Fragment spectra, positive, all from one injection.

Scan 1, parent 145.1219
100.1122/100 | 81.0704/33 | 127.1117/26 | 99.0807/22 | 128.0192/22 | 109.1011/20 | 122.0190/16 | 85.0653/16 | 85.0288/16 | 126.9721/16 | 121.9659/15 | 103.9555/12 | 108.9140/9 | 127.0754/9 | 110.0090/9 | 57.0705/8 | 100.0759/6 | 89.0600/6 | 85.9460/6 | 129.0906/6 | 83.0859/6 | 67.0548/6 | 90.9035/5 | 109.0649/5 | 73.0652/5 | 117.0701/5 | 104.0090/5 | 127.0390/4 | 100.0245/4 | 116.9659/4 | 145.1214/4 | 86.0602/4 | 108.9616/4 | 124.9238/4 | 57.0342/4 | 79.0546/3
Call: Likely formula C8H16O2 ([M+H]+, ion C8H17O2+). Much of the strong signal is not assigned to this ion. Elutes at 5.9 min.

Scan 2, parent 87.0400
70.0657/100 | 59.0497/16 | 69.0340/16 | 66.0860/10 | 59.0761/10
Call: Unassigned. Elutes at 5.9 min.

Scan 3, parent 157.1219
111.9684/100 | 69.0705/90 = C5H9+ (loss of C4H8O2) | 97.0650/53 = C6H9O+ (loss of C3H8O) | 139.1113/50 = C9H15O+ (loss of H2O) | 93.0702/40 = C7H9+ (loss of C2H8O2) | 111.0805/38 = C7H11O+ (loss of C2H6O) | 121.1010/37 = C9H13+ (loss of 2 H2O) | 139.0021/36 | 115.9638/34 | 81.0703/33 = C6H9+ (loss of C3H8O2) | 95.0860/32 = C7H11+ (loss of C2H6O2) | 68.9976/30 | 97.1013/29 = C7H13+ (loss of C2H4O2) | 139.0750/29 | 102.0917/27 | 106.9920/27 | 111.1169/26 = C8H15+ (loss of CH2O2) | 111.0079/26 | 55.0550/24 = C4H7+ (loss of C5H10O2) | 157.1221/18 = C9H17O2+ precursor | 111.0442/16 | 79.0546/16 = C6H7+ (loss of C3H10O2) | 83.0495/16 = C5H7O+ (loss of C4H10O) | 67.0547/14 = C5H7+ (loss of C4H10O2) | 83.0857/13 = C6H11+ (loss of C3H6O2) | 133.0495/12 | 139.9630/6 | 70.9421/6 | 95.0495/5 = C6H7O+ (loss of C3H10O) | 78.9974/5 | 71.0496/5 = C4H7O+ (loss of C5H10O) | 59.0498/5 = C3H7O+ (loss of C6H10O) | 139.0385/5 | 97.0079/5 | 99.0811/5 = C6H11O+ (loss of C3H6O) | 57.0704/5 = C4H9+ (loss of C5H8O2)
Call: Likely formula C9H16O2 ([M+H]+, ion C9H17O2+). (p = 0.97). Elutes at 5.9 min.
Possible structures for C9H16O2 [M+H]+ (probability): Delta-nonalactone, CCCCC1CCCC(=O)O1, p=0.11; Hept-trans-2-en-1-yl acetate, CCCCC=CCOC(C)=O, p=0.07; Allyl hexanoate, C=CCOC(=O)CCCCC, p=0.07; hex-2-en-1-yl propanoate, CCCC=CCOC(=O)CC, p=0.04; none of these, p=0.71

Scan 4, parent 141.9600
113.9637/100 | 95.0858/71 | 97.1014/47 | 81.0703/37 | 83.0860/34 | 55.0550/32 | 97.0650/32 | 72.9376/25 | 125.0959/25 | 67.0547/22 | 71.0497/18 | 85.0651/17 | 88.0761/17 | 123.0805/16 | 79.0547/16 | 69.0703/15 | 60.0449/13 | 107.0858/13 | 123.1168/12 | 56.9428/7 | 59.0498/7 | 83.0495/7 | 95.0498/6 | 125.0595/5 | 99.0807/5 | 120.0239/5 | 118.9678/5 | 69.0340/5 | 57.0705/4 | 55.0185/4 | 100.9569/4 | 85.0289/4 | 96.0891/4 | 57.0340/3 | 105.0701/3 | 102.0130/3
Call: No confident match or formula. Elutes at 5.9 min.

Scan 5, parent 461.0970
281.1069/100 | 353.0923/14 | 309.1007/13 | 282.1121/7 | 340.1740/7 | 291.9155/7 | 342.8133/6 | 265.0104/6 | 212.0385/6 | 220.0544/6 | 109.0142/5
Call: Formula candidates: C14H26N2O11PS+ (80% of fragment height). Elutes at 5.9 min.

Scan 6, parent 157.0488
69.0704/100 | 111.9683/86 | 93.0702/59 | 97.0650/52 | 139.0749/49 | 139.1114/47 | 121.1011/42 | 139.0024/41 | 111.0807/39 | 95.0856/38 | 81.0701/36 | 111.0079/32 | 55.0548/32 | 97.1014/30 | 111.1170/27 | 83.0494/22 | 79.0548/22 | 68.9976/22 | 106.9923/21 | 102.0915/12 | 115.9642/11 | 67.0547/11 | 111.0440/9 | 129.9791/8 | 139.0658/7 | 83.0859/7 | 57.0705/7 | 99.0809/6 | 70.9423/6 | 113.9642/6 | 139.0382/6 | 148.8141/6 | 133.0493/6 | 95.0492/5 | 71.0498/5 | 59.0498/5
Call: Best ion formula, uncertain: C7H9O4+. The call may need more than this one scan. Much of the strong signal is not assigned to this ion. Elutes at 5.9 min.

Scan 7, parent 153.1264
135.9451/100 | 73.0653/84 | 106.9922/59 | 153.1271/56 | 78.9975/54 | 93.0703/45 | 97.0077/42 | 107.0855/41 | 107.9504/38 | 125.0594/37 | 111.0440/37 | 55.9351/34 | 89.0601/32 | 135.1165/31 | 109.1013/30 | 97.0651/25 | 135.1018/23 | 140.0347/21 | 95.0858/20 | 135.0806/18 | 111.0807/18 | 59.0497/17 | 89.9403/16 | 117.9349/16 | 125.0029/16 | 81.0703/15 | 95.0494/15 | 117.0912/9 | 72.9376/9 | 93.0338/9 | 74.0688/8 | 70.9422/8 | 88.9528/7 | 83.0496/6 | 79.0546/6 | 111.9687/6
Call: Likely formula C10H16O ([M+H]+, ion C10H17O+). Much of the strong signal is not assigned to this ion. Elutes at 5.9 min.

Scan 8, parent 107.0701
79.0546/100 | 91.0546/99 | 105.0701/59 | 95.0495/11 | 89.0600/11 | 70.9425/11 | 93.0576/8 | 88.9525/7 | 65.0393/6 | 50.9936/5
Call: Composition C4H11O3+; not identified further. A better scan would help confirm this. Much of the strong signal is not assigned to this ion. Elutes at 5.9 min.

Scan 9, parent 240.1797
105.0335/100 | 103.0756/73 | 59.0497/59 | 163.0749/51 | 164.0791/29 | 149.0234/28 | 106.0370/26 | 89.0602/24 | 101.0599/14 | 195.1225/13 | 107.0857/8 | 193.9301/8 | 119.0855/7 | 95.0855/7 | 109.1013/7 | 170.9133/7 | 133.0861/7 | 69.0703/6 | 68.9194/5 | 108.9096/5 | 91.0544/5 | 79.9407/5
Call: Composition C10H26NO5+; not identified further. Elutes at 5.9 min.

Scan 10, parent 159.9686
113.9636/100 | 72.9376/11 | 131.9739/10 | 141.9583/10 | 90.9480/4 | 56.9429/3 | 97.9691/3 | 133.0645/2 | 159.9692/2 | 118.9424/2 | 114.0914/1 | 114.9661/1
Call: Reads as inorganic or metal-containing ion. (p = 0.80). Elutes at 5.9 min.

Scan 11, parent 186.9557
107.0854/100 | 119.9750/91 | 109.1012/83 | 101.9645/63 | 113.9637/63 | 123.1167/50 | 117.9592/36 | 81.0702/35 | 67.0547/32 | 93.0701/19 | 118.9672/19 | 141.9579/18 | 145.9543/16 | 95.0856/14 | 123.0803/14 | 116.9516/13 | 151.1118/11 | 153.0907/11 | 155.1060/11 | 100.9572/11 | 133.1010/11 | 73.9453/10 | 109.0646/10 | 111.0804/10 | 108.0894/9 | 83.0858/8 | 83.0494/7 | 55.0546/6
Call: Reads as inorganic or metal-containing ion. (p = 0.80). Elutes at 5.9 min.

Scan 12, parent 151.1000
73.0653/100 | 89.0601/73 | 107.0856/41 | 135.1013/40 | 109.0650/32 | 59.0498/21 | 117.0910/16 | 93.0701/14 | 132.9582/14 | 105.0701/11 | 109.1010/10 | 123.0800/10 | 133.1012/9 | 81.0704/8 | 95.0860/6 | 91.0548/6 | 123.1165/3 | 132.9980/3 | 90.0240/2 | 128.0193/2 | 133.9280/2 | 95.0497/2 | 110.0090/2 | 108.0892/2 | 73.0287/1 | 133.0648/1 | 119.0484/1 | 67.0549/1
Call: Low-mass fragments fit 109.1010 C8H13+, 109.0650 C7H9O+, 107.0856 C8H11+, 105.0701 C8H9+, 95.0860 C7H11+, 93.0701 C7H9+, 91.0548 C7H7+, 81.0704 C6H9+. Elutes at 5.9 min.

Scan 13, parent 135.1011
73.0653/100 = C4H9O+ (loss of C2H6O2) | 89.0600/22 = C4H9O2+ (loss of C2H6O) | 107.0494/6 | 95.0494/3 | 107.0858/2 | 81.0702/2 | 59.0497/2 | 74.0684/1 | 71.9878/1 | 71.9276/1 | 75.0437/1
Call: Likely 2-(2-Ethoxyethoxy)ethanol, CCOCCOCCO (C6H14O3, [M+H]+). Class: Organooxygen compounds. (p = 0.80). Elutes at 5.9 min.
Possible structures for C6H14O3 [M+H]+ (probability): 2-(2-Ethoxyethoxy)ethanol, CCOCCOCCO, p=0.80; none of these, p=0.20

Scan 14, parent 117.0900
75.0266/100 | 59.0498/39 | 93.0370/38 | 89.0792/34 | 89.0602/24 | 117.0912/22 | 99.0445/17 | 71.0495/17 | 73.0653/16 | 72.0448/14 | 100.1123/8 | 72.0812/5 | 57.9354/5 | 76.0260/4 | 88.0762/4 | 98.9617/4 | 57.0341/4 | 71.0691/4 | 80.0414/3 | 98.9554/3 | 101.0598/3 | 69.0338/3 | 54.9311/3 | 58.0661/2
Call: Likely formula C6H12O2 ([M+H]+, ion C6H13O2+). Much of the strong signal is not assigned to this ion. Elutes at 5.9 min.

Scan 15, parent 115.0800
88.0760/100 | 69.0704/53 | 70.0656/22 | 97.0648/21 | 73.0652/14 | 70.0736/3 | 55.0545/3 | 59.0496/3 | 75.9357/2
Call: No confident match or formula. Elutes at 5.9 min.

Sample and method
Listed for the study as a whole: Bacteria, Fungi
Mass spectrometer: Q Exactive Plus
Run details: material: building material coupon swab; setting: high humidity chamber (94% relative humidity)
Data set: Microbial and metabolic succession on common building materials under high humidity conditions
Tags: metabolomics, built environment
